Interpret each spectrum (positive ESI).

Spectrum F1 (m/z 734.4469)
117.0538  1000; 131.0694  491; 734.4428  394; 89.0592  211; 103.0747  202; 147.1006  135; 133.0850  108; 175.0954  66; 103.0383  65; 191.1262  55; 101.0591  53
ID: Small ions: 147.1006 C7H15O3+, 133.0850 C6H13O3+, 131.0694 C6H11O3+, 117.0538 C5H9O3+, 103.0747 C5H11O2+, 103.0383 C4H7O3+, 101.0591 C5H9O2+, 89.0592 C4H9O2+. Possible markers: 89.0592 (polyethylene glycol unit). Formula candidates: C33H68NO16+ 0.20. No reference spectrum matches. Observed at 440 s.

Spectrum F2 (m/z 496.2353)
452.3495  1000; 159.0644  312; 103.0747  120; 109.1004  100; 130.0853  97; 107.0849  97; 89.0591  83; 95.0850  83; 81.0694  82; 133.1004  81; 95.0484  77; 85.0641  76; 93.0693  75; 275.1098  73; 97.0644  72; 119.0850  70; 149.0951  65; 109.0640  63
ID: C21H38NO12+; most likely C21H34O12 as [M+NH4]+. No structure assigned. Observed at 434 s.

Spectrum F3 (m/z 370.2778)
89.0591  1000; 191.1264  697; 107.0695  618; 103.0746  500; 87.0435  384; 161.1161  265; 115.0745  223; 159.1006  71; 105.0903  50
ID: C17H40NO7+; most likely C17H36O7 as [M+NH4]+. No structure assigned. Likely class: Organooxygen compounds. Estimated probability 0.85. Observed at 429 s.
Peaks:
  m/z 87.0435 C4H7O2+
  m/z 89.0591 C4H9O2+
  m/z 103.0746 C5H11O2+
  m/z 105.0903 C5H13O2+
  m/z 107.0695 C4H11O3+
  m/z 115.0745 C6H11O2+
  m/z 159.1006 C8H15O3+
  m/z 161.1161 C8H17O3+
  m/z 191.1264 C9H19O4+

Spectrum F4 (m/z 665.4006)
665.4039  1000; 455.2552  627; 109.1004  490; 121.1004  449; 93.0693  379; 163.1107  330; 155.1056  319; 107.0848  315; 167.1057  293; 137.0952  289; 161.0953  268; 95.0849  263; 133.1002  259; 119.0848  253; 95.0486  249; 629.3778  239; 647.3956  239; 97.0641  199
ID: Tentative composition C40H57O8+. Estimated probability 0.79. Observed at 441 s.
Peaks:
  m/z 93.0693 C7H9+
  m/z 95.0486 C6H7O+
  m/z 95.0849 C7H11+
  m/z 97.0641 C6H9O+
  m/z 107.0848 C8H11+
  m/z 109.1004 C8H13+
  m/z 119.0848 C9H11+
  m/z 121.1004 C9H13+
  m/z 133.1002 C10H13+
  m/z 137.0952 C9H13O+
  m/z 155.1056 C9H15O2+
  m/z 161.0953 C11H13O+
  m/z 163.1107 C11H15O+
  m/z 167.1057 C10H15O2+
  m/z 629.3778 C40H53O6+
  m/z 665.4039 C40H57O8+ (precursor)

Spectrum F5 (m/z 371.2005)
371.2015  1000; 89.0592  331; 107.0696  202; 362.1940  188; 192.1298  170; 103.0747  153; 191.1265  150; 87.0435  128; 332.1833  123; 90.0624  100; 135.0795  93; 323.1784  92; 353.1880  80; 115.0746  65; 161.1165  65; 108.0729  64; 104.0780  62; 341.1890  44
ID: Neutral losses: CH2O to 341.1890. Small ions: 161.1165 C8H17O3+, 135.0795 C9H11O+, 115.0746 C6H11O2+, 107.0696 C4H11O3+, 103.0747 C5H11O2+, 89.0592 C4H9O2+, 87.0435 C4H7O2+. Possible markers: 89.0592 (polyethylene glycol unit). No formula scored well. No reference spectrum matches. Observed at 430 s.

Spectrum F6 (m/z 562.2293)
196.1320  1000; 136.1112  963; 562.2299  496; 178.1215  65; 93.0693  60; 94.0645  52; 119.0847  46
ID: Small ions: 136.1112 C9H14N+, 94.0645 C6H8N+, 93.0693 C7H9+. Formula candidates: C21H40NO16+ 0.44. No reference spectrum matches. Observed at 434 s.

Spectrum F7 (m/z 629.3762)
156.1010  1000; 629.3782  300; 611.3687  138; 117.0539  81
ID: Small ions: 156.1010 C8H14NO2+, 117.0539 C5H9O3+. No formula scored well. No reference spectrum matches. Observed at 443 s.

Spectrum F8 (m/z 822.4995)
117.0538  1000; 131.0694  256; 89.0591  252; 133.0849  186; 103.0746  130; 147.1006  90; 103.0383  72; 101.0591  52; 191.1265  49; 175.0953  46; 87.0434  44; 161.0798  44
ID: Small ions: 147.1006 C7H15O3+, 133.0849 C6H13O3+, 131.0694 C6H11O3+, 117.0538 C5H9O3+, 103.0746 C5H11O2+, 103.0383 C4H7O3+, 101.0591 C5H9O2+, 89.0591 C4H9O2+. Possible markers: 133.0849 (polyethylene glycol unit), 89.0591 (polyethylene glycol unit). No formula scored well. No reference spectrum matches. Observed at 445 s.

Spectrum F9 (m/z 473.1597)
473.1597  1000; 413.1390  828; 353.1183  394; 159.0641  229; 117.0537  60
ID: [M+Na]+ of C19H30O12; a weak lead is CC(=O)OCC(COC(C)=O)OCC(COC(COC(C)=O)COC(C)=O)OC(C)=O or something close to it. Likely class: Carboxylic acids and derivatives. Estimated probability 0.51. Observed at 433 s.
Peaks:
  m/z 117.0537 C5H9O3+
  m/z 159.0641 C7H11O4+
  m/z 353.1183 C15H22NaO8+
  m/z 413.1390 C17H26NaO10+
  m/z 473.1597 C19H30NaO12+ (precursor)
Ranked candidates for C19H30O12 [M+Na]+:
  CC(=O)OCC(COC(C)=O)OCC(COC(COC(C)=O)COC(C)=O)OC(C)=O (0.23)
  CC(=O)OCC(COCC(COC(C)=O)OC(COC(C)=O)COC(C)=O)OC(C)=O (0.12)
  CC(=O)OCC(COCC(COCC(COC(C)=O)OC(C)=O)OC(C)=O)OC(C)=O (in silico) (0.03)
  CC(=O)OCC(COCC(COC(C)=O)OC(C)=O)OCC(COC(C)=O)OC(C)=O (in silico) (0.03)
  not listed (0.59)

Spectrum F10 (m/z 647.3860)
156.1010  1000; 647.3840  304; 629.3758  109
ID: Neutral losses: H2O to 629.3758. Formula candidates: C35H55N2O9+ 0.78. Top candidate: [M+H]+ of C35H54N2O9. Under C35H55N2O9+: main product ions: 629.3758 C35H53N2O8+, 156.1010 C8H14NO2+. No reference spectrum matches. Observed at 415 s.

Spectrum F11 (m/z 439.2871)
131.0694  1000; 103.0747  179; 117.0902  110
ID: C21H43O9+; most likely C21H42O9 as [M+H]+. No structure assigned. Likely class: Organooxygen compounds. Estimated probability 0.86. Observed at 416 s.
Peaks:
  m/z 103.0747 C5H11O2+
  m/z 117.0902 C6H13O2+
  m/z 131.0694 C6H11O3+
Ranked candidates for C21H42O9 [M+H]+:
  CC(O)COC(C)COC(C)COC(C)COC(C)COC(C)COC(C)C(=O)O (in silico) (0.15)
  CC(O)COC(C)COC(C)COC(C)COC(C)COC(C)COCCC(=O)O (0.09)
  not listed (0.76)

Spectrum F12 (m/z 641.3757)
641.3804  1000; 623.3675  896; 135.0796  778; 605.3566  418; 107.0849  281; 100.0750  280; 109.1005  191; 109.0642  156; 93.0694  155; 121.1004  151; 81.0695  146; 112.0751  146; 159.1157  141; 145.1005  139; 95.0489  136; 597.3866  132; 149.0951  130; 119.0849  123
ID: Neutral losses: CO2 to 597.3866. Small ions: 159.1157 C12H15+, 149.0951 C10H13O+, 145.1005 C11H13+, 135.0796 C9H11O+, 121.1004 C9H13+, 119.0849 C9H11+, 112.0751 C6H10NO+, 109.1005 C8H13+, 109.0642 C7H9O+, 107.0849 C8H11+, 100.0750 C5H10NO+, 95.0489 C6H7O+, 93.0694 C7H9+, 81.0695 C6H9+. No formula scored well. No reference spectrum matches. Observed at 430 s.

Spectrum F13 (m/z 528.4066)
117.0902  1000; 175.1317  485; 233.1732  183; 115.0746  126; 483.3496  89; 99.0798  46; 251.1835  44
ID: C26H58NO9+; most likely C26H54O9 as [M+NH4]+. No structure assigned. Likely class: Organooxygen compounds. Estimated probability 0.87. Observed at 444 s.
Peaks:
  m/z 99.0798 C6H11O+
  m/z 115.0746 C6H11O2+
  m/z 117.0902 C6H13O2+
  m/z 175.1317 C9H19O3+
  m/z 233.1732 C12H25O4+
  m/z 251.1835 C12H27O5+
  m/z 483.3496 C24H51O9+
Ranked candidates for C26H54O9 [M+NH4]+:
  CCOCC(C)OCC(C)OCC(C)OCC(C)OCC(C)OCC(C)OCC(C)OCC(C)O (0.24)
  CCOC(C)COC(C)COC(C)COC(C)COC(C)COC(C)COC(C)COC(C)CO (0.15)
  not listed (0.61)

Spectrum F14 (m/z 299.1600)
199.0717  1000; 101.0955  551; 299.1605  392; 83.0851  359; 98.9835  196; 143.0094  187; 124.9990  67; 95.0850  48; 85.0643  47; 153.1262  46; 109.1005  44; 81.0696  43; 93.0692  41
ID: [M+H]+ of C12H27O6P; probably Bis(2-butoxyethyl) hydrogen phosphate, CCCCOCCOP(=O)(O)OCCOCCCC or a near isomer. Likely class: Organic phosphoric acids and derivatives. Estimated probability 0.82. Observed at 439 s.
Peaks:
  m/z 81.0696 C6H9+
  m/z 83.0851 C6H11+
  m/z 85.0643 C5H9O+
  m/z 93.0692 C7H9+
  m/z 95.0850 C7H11+
  m/z 98.9835 H4O4P+
  m/z 101.0955 C6H13O+
  m/z 109.1005 C8H13+
  m/z 124.9990 C2H6O4P+
  m/z 143.0094 C2H8O5P+
  m/z 153.1262 C10H17O+
  m/z 199.0717 C6H16O5P+
  m/z 299.1605 C12H28O6P+ (precursor)
Ranked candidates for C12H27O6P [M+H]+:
  Bis(2-butoxyethyl) hydrogen phosphate, CCCCOCCOP(=O)(O)OCCOCCCC (0.15)
  not listed (0.85)

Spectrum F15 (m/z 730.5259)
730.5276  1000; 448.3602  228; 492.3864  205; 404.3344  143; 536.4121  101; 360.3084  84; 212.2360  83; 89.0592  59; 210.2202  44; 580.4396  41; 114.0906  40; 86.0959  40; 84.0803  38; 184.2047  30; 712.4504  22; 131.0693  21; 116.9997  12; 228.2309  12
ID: Tentative composition C36H76NO13+. Estimated probability 0.55. Observed at 415 s.
Peaks:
  m/z 84.0803 C5H10N+
  m/z 86.0959 C5H12N+
  m/z 89.0592 C4H9O2+
  m/z 114.0906 C6H12NO+
  m/z 131.0693 C6H11O3+
  m/z 184.2047 C12H26N+
  m/z 210.2202 C14H28N+
  m/z 212.2360 C14H30N+
  m/z 228.2309 C14H30NO+
  m/z 360.3084 C20H42NO4+
  m/z 404.3344 C22H46NO5+
  m/z 448.3602 C24H50NO6+
  m/z 492.3864 C26H54NO7+
  m/z 536.4121 C28H58NO8+
  m/z 580.4396 C30H62NO9+
  m/z 730.5276 C36H76NO13+ (precursor)

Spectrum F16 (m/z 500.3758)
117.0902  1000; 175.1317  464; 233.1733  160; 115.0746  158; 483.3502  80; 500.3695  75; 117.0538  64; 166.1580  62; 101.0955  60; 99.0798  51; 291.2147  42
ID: Likely PPG (8), CC(O)COC(C)COC(C)COC(C)COC(C)COC(C)COC(C)COC(C)CO (C24H50O9, [M+NH4]+). Estimated probability 0.77. Observed at 433 s.
Peaks:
  m/z 99.0798 C6H11O+
  m/z 101.0955 C6H13O+
  m/z 115.0746 C6H11O2+
  m/z 117.0538 C5H9O3+
  m/z 117.0902 C6H13O2+
  m/z 166.1580 C11H20N+
  m/z 175.1317 C9H19O3+
  m/z 233.1733 C12H25O4+
  m/z 483.3502 C24H51O9+
Ranked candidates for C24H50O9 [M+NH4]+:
  PPG (8), CC(O)COC(C)COC(C)COC(C)COC(C)COC(C)COC(C)COC(C)CO (0.77)
  OCCCOCCCOCCCOCCCOCCCOCCCOCCCOCCCO (0.05)
  CC(O)COC(C)COC(C)COC(C)COCC(C)OCC(C)OCC(C)OCC(C)O (0.04)
  not listed (0.14)

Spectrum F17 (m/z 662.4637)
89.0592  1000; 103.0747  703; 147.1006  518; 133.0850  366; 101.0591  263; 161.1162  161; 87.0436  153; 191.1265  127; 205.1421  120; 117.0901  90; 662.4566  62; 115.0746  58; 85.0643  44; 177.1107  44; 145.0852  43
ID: C31H68NO13+; most likely C31H64O13 as [M+NH4]+. No structure assigned. Likely class: Organooxygen compounds. Estimated probability 0.82. Observed at 418 s.
Peaks:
  m/z 85.0643 C5H9O+
  m/z 87.0436 C4H7O2+
  m/z 89.0592 C4H9O2+
  m/z 101.0591 C5H9O2+
  m/z 103.0747 C5H11O2+
  m/z 115.0746 C6H11O2+
  m/z 117.0901 C6H13O2+
  m/z 133.0850 C6H13O3+
  m/z 145.0852 C7H13O3+
  m/z 147.1006 C7H15O3+
  m/z 161.1162 C8H17O3+
  m/z 177.1107 C8H17O4+
  m/z 191.1265 C9H19O4+
  m/z 205.1421 C10H21O4+
  m/z 662.4566 C31H68NO13+ (precursor)

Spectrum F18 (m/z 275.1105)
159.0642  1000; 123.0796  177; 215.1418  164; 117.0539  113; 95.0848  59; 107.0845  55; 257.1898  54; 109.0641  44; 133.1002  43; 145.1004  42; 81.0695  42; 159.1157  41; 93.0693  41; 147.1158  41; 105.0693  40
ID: Tentative composition C12H19O7+. Estimated probability 0.70. Observed at 436 s.
Peaks:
  m/z 81.0695 C6H9+
  m/z 93.0693 C7H9+
  m/z 95.0848 C7H11+
  m/z 105.0693 C8H9+
  m/z 107.0845 C8H11+
  m/z 109.0641 C7H9O+
  m/z 117.0539 C5H9O3+
  m/z 123.0796 C8H11O+
  m/z 133.1002 C10H13+
  m/z 145.1004 C11H13+
  m/z 159.0642 C7H11O4+
Ranked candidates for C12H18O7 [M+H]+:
  2,3-diacetyloxypropyl 4-oxopentanoate, CC(=O)CCC(=O)OCC(COC(C)=O)OC(C)=O (0.17)
  CC(=O)CCC(=O)OC(COC(C)=O)COC(C)=O (in silico) (0.09)
  not listed (0.74)

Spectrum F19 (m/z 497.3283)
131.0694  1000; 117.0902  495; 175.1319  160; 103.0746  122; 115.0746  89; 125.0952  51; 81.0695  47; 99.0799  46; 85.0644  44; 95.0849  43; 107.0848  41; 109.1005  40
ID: Tentative composition C24H49O10+. Estimated probability 0.84. Observed at 446 s.
Peaks:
  m/z 81.0695 C6H9+
  m/z 85.0644 C5H9O+
  m/z 95.0849 C7H11+
  m/z 99.0799 C6H11O+
  m/z 103.0746 C5H11O2+
  m/z 107.0848 C8H11+
  m/z 109.1005 C8H13+
  m/z 115.0746 C6H11O2+
  m/z 117.0902 C6H13O2+
  m/z 125.0952 C8H13O+
  m/z 131.0694 C6H11O3+
  m/z 175.1319 C9H19O3+

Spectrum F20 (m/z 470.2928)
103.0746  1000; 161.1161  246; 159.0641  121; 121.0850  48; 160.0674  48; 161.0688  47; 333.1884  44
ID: C21H44NO10+; most likely C21H40O10 as [M+NH4]+. No structure assigned. This scan alone may not settle the call. Estimated probability 0.92. Observed at 433 s.
Peaks:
  m/z 103.0746 C5H11O2+
  m/z 121.0850 C5H13O3+
  m/z 159.0641 C7H11O4+
  m/z 161.1161 C8H17O3+

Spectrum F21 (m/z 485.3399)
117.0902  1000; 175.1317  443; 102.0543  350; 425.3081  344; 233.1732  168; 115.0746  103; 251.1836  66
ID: Tentative composition C22H49N2O9+. Estimated probability 0.53. Observed at 416 s.
Peaks:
  m/z 102.0543 C4H8NO2+
  m/z 115.0746 C6H11O2+
  m/z 117.0902 C6H13O2+
  m/z 175.1317 C9H19O3+
  m/z 233.1732 C12H25O4+
  m/z 251.1836 C12H27O5+
  m/z 425.3081 C21H45O8+

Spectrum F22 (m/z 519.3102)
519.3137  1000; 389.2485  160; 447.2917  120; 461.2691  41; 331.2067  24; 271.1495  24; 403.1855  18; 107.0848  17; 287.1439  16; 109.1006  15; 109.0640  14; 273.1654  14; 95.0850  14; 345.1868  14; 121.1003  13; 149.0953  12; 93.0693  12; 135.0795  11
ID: Small ions: 149.0953 C10H13O+, 135.0795 C9H11O+, 121.1003 C9H13+, 109.1006 C8H13+, 109.0640 C7H9O+, 107.0848 C8H11+, 95.0850 C7H11+, 93.0693 C7H9+. No formula scored well. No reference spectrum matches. Observed at 440 s.

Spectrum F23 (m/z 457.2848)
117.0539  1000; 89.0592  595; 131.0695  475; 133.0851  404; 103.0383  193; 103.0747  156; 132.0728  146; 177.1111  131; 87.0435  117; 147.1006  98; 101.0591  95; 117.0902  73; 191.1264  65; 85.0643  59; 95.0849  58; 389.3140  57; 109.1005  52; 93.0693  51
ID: Small ions: 147.1006 C7H15O3+, 133.0851 C6H13O3+, 131.0695 C6H11O3+, 117.0902 C6H13O2+, 117.0539 C5H9O3+, 109.1005 C8H13+, 103.0747 C5H11O2+, 103.0383 C4H7O3+, 101.0591 C5H9O2+, 95.0849 C7H11+, 93.0693 C7H9+, 89.0592 C4H9O2+, 87.0435 C4H7O2+, 85.0643 C5H9O+. Possible markers: 133.0851 (polyethylene glycol unit), 89.0592 (polyethylene glycol unit). No formula scored well. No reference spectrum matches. Observed at 426 s.

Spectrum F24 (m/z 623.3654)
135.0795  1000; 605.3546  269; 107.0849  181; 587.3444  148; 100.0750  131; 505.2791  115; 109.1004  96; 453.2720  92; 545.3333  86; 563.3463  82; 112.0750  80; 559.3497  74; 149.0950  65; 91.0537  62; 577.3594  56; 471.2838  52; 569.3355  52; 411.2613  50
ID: Tentative composition C36H51N2O7+. Estimated probability 0.50. Observed at 425 s.
Peaks:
  m/z 91.0537 C7H7+
  m/z 100.0750 C5H10NO+
  m/z 107.0849 C8H11+
  m/z 109.1004 C8H13+
  m/z 112.0750 C6H10NO+
  m/z 135.0795 C9H11O+
  m/z 149.0950 C10H13O+
  m/z 411.2613 C25H35N2O3+
  m/z 453.2720 C27H37N2O4+
  m/z 505.2791 C31H39NO5+•
  m/z 545.3333 C34H45N2O4+
  m/z 559.3497 C35H47N2O4+
  m/z 577.3594 C35H49N2O5+
  m/z 587.3444 C36H47N2O5+
  m/z 605.3546 C36H49N2O6+

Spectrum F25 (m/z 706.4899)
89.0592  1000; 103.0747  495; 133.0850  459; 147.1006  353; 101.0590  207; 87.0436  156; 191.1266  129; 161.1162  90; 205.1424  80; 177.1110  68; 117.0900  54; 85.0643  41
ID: Tentative composition C33H72NO14+. Estimated probability 0.53. Observed at 422 s.
Peaks:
  m/z 85.0643 C5H9O+
  m/z 87.0436 C4H7O2+
  m/z 89.0592 C4H9O2+
  m/z 101.0590 C5H9O2+
  m/z 103.0747 C5H11O2+
  m/z 117.0900 C6H13O2+
  m/z 133.0850 C6H13O3+
  m/z 147.1006 C7H15O3+
  m/z 161.1162 C8H17O3+
  m/z 177.1110 C8H17O4+
  m/z 191.1266 C9H19O4+
  m/z 205.1424 C10H21O4+

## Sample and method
Source given for the study: environmental samples
Mass spectrometer: Q Exactive
Bloom: 2
Material: sea spray aerosol
Setting: BEAST 2018 mesocosm experiment
Time: time point B
Project: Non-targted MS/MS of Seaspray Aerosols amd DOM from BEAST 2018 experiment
Tags: DOM, Seaspray, Aerosol
MassIVE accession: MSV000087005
